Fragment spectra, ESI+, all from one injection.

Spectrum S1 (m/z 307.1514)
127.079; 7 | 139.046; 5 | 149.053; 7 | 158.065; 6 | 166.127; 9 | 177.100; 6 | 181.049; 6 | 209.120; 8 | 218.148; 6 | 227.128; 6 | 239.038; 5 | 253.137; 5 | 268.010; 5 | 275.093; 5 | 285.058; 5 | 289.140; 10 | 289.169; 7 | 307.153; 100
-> Ion formula probably C17H23O5+. This scan alone may not settle the call. Retention 173 s.

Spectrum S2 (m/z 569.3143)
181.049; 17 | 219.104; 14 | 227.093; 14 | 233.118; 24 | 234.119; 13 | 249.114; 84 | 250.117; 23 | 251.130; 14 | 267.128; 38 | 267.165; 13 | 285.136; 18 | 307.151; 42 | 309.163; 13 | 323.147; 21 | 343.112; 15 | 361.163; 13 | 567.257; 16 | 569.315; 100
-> Ion formula probably C24H50NaO13+. This ion alone may not settle the call. Retention 173 s.

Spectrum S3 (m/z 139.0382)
110.071; 6 | 121.028; 65 = C7H5O2+ (H2O lost) | 139.038; 100 = C7H7O3+ (precursor)
-> Likely formula C7H6O3 ([M+H]+, ion C7H7O3+). This scan alone may not settle the call. (p = 0.82). Retention 173 s.
Candidates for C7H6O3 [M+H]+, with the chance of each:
0.30 Salicylic acid, O=C(O)c1ccccc1O
0.03 3-(furan-2-yl)prop-2-enoic acid, O=C(O)C=Cc1ccco1
0.67 something else

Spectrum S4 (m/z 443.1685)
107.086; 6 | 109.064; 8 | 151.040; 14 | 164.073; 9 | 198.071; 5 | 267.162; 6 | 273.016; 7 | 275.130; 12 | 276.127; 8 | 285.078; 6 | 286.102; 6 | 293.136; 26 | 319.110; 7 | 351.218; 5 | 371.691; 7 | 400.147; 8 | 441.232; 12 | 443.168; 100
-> Ion formula probably C22H28NaO8+. This scan alone may not settle the call. Retention 174 s.

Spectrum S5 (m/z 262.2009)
99.078; 3 | 107.089; 5 | 109.100; 13 = C8H13+ | 127.075; 4 | 127.111; 6 = C8H15O+ | 169.120; 4 | 173.129; 4 | 189.111; 7 = C9H17O4+ (C4H11N lost) | 191.143; 8 = C13H19O+ (H9NO3 lost) | 192.147; 4 | 209.151; 26 | 210.160; 7 | 213.003; 3 | 227.124; 10 | 227.166; 100 = C13H23O3+ (H2O + NH3 lost) | 228.170; 14 | 229.169; 6 | 245.139; 15
-> Likely formula C13H24O4 ([M+NH4]+, ion C13H28NO4+). This scan alone may not settle the call. (p = 0.92). Retention 176 s.

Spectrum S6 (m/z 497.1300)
99.047; 4 | 165.132; 5 | 167.071; 10 = C9H11O3+ | 181.049; 100 = C9H9O4+ | 182.055; 15 | 193.047; 4 | 199.056; 6 | 267.160; 12 | 303.081; 4 | 315.180; 6 | 325.094; 10 = C15H17O8+ | 331.156; 4 | 343.100; 13 = C15H19O9+ | 347.110; 9 = C18H19O7+ | 437.150; 4 | 481.155; 4 | 495.185; 4 | 495.217; 4
-> Ion formula probably C22H25O13+. (p = 0.60). Retention 176 s.

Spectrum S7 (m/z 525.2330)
137.062; 51 | 151.036; 21 | 163.074; 63 = C10H11O2+ | 164.080; 14 | 175.078; 20 | 181.049; 34 = C9H9O4+ | 189.089; 14 = C12H13O2+ | 221.117; 14 = C13H17O3+ | 227.122; 12 | 245.142; 13 | 263.144; 15 = C19H19O+ | 267.156; 100 | 281.134; 14 = C22H17+ | 295.137; 51 = C12H23O8+ | 327.156; 90 = C20H23O4+ | 328.162; 39 | 345.169; 66 = C20H25O5+ | 523.258; 16
-> Likely formula C26H36O11 ([M+H]+, ion C26H37O11+). (p = 0.82). Retention 179 s.
Candidates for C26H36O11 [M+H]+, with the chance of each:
0.38 Secoisolariciresinol monoglucoside, COc1cc(CC(CO)C(COC2OC(CO)C(O)C(O)C2O)Cc2ccc(O)c(OC)c2)ccc1O
0.08 COc1cc(CC(CO)C(CO)Cc2ccc(OC3OC(CO)C(O)C(O)C3O)c(OC)c2)ccc1O
0.54 something else

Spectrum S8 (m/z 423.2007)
163.075; 13 = C10H11O2+ | 167.070; 100 = C9H11O3+ | 168.072; 9 | 177.090; 5 = C11H13O2+ | 179.070; 6 = C10H11O3+ | 193.086; 15 = C11H13O3+ | 201.090; 4 | 205.085; 3 | 207.096; 4 | 217.085; 3 | 233.119; 3 | 237.113; 6 = C13H17O4+ | 251.129; 4 = C14H19O4+ | 355.154; 16 = C21H23O5+ (CH8O3 lost) | 356.155; 5 | 387.181; 21 = C22H27O6+ (2 H2O lost) | 388.186; 4 | 405.191; 30 = C22H29O7+ (H2O lost)
-> [M+H]+ of C22H30O8; best candidate, uncertain: 5,5'-Dimethoxysecoisolariciresinol, COc1cc(CC(CO)C(CO)Cc2cc(OC)c(O)c(OC)c2)cc(OC)c1O. (p = 0.58). Retention 180 s.
Candidates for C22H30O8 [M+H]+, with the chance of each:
0.58 5,5'-Dimethoxysecoisolariciresinol, COc1cc(CC(CO)C(CO)Cc2cc(OC)c(O)c(OC)c2)cc(OC)c1O
0.42 something else

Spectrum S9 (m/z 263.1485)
97.099; 8 | 125.096; 14 = C8H13O+ | 171.100; 3 | 173.060; 9 | 189.112; 33 = C9H17O4+ (C3H6O2 lost) | 190.061; 7 | 190.118; 8 | 191.141; 6 | 205.087; 19 | 209.157; 13 | 217.087; 5 | 227.128; 90 = C12H19O4+ (2 H2O lost) | 227.164; 21 | 228.135; 4 | 228.167; 12 | 245.138; 100 = C12H21O5+ (H2O lost) | 246.142; 13 | 247.139; 4
-> Likely formula C12H22O6 ([M+H]+, ion C12H23O6+). This scan alone may not settle the call. (p = 0.93). Retention 180 s.

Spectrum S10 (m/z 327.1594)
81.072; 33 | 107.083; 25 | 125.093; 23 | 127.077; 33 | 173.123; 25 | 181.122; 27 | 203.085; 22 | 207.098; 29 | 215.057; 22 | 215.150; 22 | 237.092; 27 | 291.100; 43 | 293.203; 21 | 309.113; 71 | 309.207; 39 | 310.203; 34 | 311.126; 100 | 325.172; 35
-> Ion formula probably C20H23O4+. Some main peaks are unassigned, so the spectrum may be mixed. Retention 180 s.

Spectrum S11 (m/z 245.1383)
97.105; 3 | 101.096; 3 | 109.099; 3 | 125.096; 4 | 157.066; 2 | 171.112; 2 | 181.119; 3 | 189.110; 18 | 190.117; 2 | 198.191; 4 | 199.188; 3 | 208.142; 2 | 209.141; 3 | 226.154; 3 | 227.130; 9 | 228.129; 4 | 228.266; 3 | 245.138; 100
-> Ion formula C12H21O5+; adduct and structure open. This scan alone may not settle the call. Retention 181 s.

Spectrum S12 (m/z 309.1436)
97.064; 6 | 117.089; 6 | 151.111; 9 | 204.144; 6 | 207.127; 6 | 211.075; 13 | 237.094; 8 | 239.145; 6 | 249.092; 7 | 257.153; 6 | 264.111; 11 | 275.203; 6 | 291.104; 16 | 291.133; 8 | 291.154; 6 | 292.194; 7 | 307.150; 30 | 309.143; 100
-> Ion formula probably C15H21N2O5+. This scan alone may not settle the call. Retention 181 s.

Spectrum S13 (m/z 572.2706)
164.076; 9 | 167.069; 100 = C9H11O3+ | 168.075; 16 | 181.051; 8 | 181.084; 13 = C10H13O3+ | 187.075; 9 = C12H11O2+ | 193.084; 16 = C11H13O3+ | 219.103; 8 = C13H15O3+ | 233.115; 8 = C14H17O3+ | 289.140; 9 | 307.145; 9 | 355.154; 10 | 362.177; 8 | 387.175; 13 | 405.191; 85 = C22H29O7+ | 406.192; 24 | 423.202; 91 = C22H31O8+ | 424.207; 23
-> [M+NH4]+ of C27H38O12; a weak lead is Ssioriside, COc1cc(CC(CO)C(COC2OCC(O)C(O)C2O)Cc2cc(OC)c(O)c(OC)c2)cc(OC)c1O or something close to it. (p = 0.56). Retention 182 s.
Candidates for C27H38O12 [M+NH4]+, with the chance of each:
0.56 Ssioriside, COc1cc(CC(CO)C(COC2OCC(O)C(O)C2O)Cc2cc(OC)c(O)c(OC)c2)cc(OC)c1O
0.44 something else

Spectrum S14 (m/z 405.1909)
151.082; 14 | 152.076; 11 | 165.128; 10 = C11H17O+ | 167.071; 100 = C9H11O3+ | 171.145; 12 | 183.103; 14 = C10H15O3+ | 193.084; 18 = C11H13O3+ | 195.066; 12 = C10H11O4+ | 197.048; 9 | 227.069; 13 = C14H11O3+ | 287.064; 10 | 291.098; 9 | 309.170; 10 = C17H25O5+ (C5H4O2 lost) | 351.257; 11 | 352.216; 13 | 367.212; 13 | 387.190; 26 | 405.191; 48 = C22H29O7+ (precursor)
-> Likely formula C22H28O7 ([M+H]+, ion C22H29O7+). (p = 0.74). Retention 182 s.
Candidates, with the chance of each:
0.13 5,5'-Dimethoxysecoisolariciresinol, COc1cc(CC(CO)C(CO)Cc2cc(OC)c(O)c(OC)c2)cc(OC)c1O as [M+H-H2O]+
0.05 COc1cc(CCC(=O)c2c(O)cc(O)c(CCC(C)C)c2O)cc(OC)c1O as [M+H]+
0.04 COc1cc(CCC(=O)CC(O)CCc2cc(OC)c(O)c(OC)c2)ccc1O as [M+H]+
0.78 something else

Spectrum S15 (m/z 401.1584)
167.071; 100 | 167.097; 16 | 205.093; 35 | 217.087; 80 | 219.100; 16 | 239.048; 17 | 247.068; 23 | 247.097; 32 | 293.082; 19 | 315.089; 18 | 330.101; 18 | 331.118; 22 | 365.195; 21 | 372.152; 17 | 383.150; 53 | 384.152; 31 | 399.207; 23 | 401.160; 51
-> Ion formula C22H25O7+; adduct and structure open. Retention 183 s.

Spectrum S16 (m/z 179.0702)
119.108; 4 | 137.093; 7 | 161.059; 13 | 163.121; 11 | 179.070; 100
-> Likely formula C10H10O3 ([M+H]+, ion C10H11O3+). Retention 183 s.

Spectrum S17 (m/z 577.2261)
103.074; 28 | 153.070; 25 = C12H9+ | 167.069; 29 | 173.062; 26 | 181.048; 25 | 193.084; 28 | 197.080; 50 = C10H13O4+ | 247.135; 33 | 265.140; 39 = C13H22NaO4+ | 293.139; 41 = C16H21O5+ | 307.152; 70 | 309.126; 27 | 337.103; 35 = C18H18NaO5+ | 351.139; 26 = C16H24NaO7+ | 359.187; 25 = C21H27O5+ | 401.163; 51 = C15H29O12+ | 575.211; 71 | 577.230; 100 = C27H38NaO12+ (precursor)
-> Ion formula probably C27H38NaO12+. This scan alone may not settle the call. (p = 0.74). Retention 183 s.
Candidates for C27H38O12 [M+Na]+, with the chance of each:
0.24 Ssioriside, COc1cc(CC(CO)C(COC2OCC(O)C(O)C2O)Cc2cc(OC)c(O)c(OC)c2)cc(OC)c1O
0.76 something else

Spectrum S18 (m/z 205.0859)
145.065; 62 = C10H9O+ (C2H4O2 lost) | 159.116; 6 | 160.067; 4 | 161.087; 6 | 162.052; 7 | 172.056; 5 | 173.060; 97 = C11H9O2+ (CH4O lost) | 174.061; 4 | 175.035; 5 | 176.015; 5 | 179.035; 5 | 179.072; 5 | 187.091; 5 | 190.062; 43 | 191.064; 14 | 205.087; 100 = C12H13O3+ (precursor)
-> Ion formula C12H13O3+; adduct and structure open. This scan alone may not settle the call. (p = 0.98). Retention 184 s.

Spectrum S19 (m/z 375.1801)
151.074; 12 = C9H11O2+ | 167.070; 20 = C9H11O3+ | 168.079; 11 | 177.089; 86 = C11H13O2+ | 178.094; 20 | 191.042; 10 | 193.058; 8 | 193.086; 100 = C11H13O3+ | 195.101; 11 = C11H15O3+ | 206.125; 10 | 211.171; 15 | 221.118; 60 = C13H17O3+ | 227.077; 9 | 231.068; 10 | 235.116; 8 = C10H19O6+ | 271.127; 8 | 359.215; 8 | 375.183; 10 = C21H27O6+ (precursor)
-> Likely formula C21H26O6 ([M+H]+, ion C21H27O6+). (p = 0.90). Retention 184 s.
Candidates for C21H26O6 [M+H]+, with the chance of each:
0.10 C=CCc1cc(OC)c(OC(C)C(O)c2ccc(O)c(OC)c2)c(OC)c1
0.90 something else

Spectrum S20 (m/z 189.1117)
83.085; 1 = C6H11+ | 97.100; 13 = C7H13+ (C2H4O4 lost) | 98.103; 2 | 101.058; 1 | 101.095; 2 = C6H13O+ (C3H4O3 lost) | 107.084; 2 = C8H11+ (CH6O4 lost) | 109.063; 1 | 125.095; 21 = C8H13O+ (CH2O2 + H2O lost) | 126.098; 2 | 133.097; 2 | 135.082; 3 | 147.053; 2 | 171.104; 10 | 173.106; 1 | 175.042; 2 | 181.085; 1 | 189.112; 100 = C9H17O4+ (precursor)
-> [M+H]+ of C9H16O4; best candidate, uncertain: Azelaic acid, O=C(O)CCCCCCCC(=O)O. This scan alone may not settle the call. (p = 0.50). Retention 185 s.
Candidates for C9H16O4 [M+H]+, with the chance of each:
0.50 Azelaic acid, O=C(O)CCCCCCCC(=O)O
0.50 something else

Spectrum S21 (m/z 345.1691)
85.021; 8 | 105.034; 9 = C7H5O+ | 157.086; 8 = C8H13O3+ | 162.060; 8 | 163.076; 73 = C10H11O2+ | 175.073; 10 | 177.091; 100 = C11H13O2+ | 178.093; 10 | 178.115; 8 | 181.051; 29 | 199.057; 10 | 221.118; 65 = C13H17O3+ | 309.108; 8 | 309.203; 8 | 326.210; 8 | 343.104; 8 | 343.168; 12 | 345.172; 7
-> Likely formula C20H24O5 ([M+H]+, ion C20H25O5+). (p = 0.82). Retention 186 s.

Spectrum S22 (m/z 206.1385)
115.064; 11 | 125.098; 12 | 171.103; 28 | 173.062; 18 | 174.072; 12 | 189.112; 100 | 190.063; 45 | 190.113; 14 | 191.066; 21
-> Ion formula C9H20NO4+; adduct and structure open. This scan alone may not settle the call. Retention 187 s.

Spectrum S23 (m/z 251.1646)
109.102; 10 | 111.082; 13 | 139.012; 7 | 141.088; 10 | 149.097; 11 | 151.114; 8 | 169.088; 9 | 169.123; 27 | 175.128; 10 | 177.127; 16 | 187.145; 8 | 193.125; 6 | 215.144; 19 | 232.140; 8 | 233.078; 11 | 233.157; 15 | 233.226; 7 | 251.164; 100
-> Ion formula probably C15H23O3+. Retention 188 s.

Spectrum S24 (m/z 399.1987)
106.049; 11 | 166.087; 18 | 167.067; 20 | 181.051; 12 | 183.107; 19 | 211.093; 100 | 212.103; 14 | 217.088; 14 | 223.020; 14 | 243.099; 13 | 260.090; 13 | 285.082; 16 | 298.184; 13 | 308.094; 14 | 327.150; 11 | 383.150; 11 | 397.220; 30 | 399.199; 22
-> Ion formula probably C18H32NaO8+. This ion alone may not settle the call. Retention 188 s.

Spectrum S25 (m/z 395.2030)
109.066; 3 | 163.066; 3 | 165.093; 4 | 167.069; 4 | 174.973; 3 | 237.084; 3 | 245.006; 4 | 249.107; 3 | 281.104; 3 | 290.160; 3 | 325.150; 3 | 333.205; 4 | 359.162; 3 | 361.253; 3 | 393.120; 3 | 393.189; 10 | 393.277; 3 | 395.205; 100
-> Ion formula C19H32NaO7+; adduct and structure open. This ion alone may not settle the call. Retention 188 s.

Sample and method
Source: Homo sapiens
Instrument: maXis
Preparation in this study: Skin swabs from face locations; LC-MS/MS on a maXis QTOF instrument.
Sample: material: facial skin swab; treatment: Colgate facial cleanser; time: day 1, 4 hours after first use
Data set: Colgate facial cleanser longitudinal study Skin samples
